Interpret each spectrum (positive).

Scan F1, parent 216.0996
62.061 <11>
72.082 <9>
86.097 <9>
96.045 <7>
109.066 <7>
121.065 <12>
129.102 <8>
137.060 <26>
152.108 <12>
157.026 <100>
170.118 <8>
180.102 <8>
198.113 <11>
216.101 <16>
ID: Likely formula C11H15NO2 ([M+Na]+, ion C11H15NNaO2+). This scan alone may not settle the call. Retention 0.8 min.
Peak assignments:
- 62.061 = C2H8NO+
- 72.082 = C4H10N+
- 86.097 = C5H12N+
- 96.045 = C5H6NO+
- 109.066 = C7H9O+
- 121.065 = C8H9O+
- 137.060 = C8H9O2+
- 152.108 = C9H14NO+
- 157.026 = C8H6NaO2+
- 180.102 = C10H14NO2+
- 216.101 = C11H15NNaO2+ (precursor)
Chance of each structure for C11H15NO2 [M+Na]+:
- 14% Methedrone, CNC(C)C(=O)c1ccc(OC)cc1
- 86% none of these

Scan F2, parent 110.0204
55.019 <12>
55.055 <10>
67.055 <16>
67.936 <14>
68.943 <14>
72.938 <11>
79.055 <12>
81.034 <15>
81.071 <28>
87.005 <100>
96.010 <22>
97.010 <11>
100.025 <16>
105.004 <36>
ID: Reads as magnesium adduct ion (MgC2H4N3O+). This scan alone may not settle the call. Retention 0.9 min.

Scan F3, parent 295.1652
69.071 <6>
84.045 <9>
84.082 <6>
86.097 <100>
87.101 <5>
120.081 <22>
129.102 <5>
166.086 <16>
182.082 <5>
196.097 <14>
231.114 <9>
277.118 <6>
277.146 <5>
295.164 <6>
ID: [M+H]+ of C15H22N2O4; a weak lead is H-Leu-Tyr-OH, CC(C)CC(N)C(=O)NC(Cc1ccc(O)cc1)C(=O)O or something close to it. Likely class: Carboxylic acids and derivatives. Retention 1.0 min.
Peak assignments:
- 69.071 = C5H9+
- 84.045 = C4H6NO+
- 84.082 = C5H10N+
- 86.097 = C5H12N+
- 120.081 = C8H10N+
- 129.102 = C6H13N2O+
- 166.086 = C9H12NO2+
- 182.082 = C9H12NO3+
- 196.097 = C10H14NO3+
- 231.114 = C13H15N2O2+
- 295.164 = C15H23N2O4+ (precursor)
Chance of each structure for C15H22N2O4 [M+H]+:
- 54% H-Leu-Tyr-OH, CC(C)CC(N)C(=O)NC(Cc1ccc(O)cc1)C(=O)O
- 11% Ile-Tyr, CCC(C)C(N)C(=O)NC(Cc1ccc(O)cc1)C(=O)O
- 35% none of these

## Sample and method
Sample origin: Rattus norvegicus
MS platform: Q Exactive
Treatment: control diet
Strain: Sprague Dawley
Method: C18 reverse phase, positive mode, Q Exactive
Latitude and longitude as deposited: 42.06 N, 87.67 W
Time: time point 2
Material: feces
Extract: methanol-water methanol-water (1:1)
Dataset: ONR Primary - Stool and Plasma
Repository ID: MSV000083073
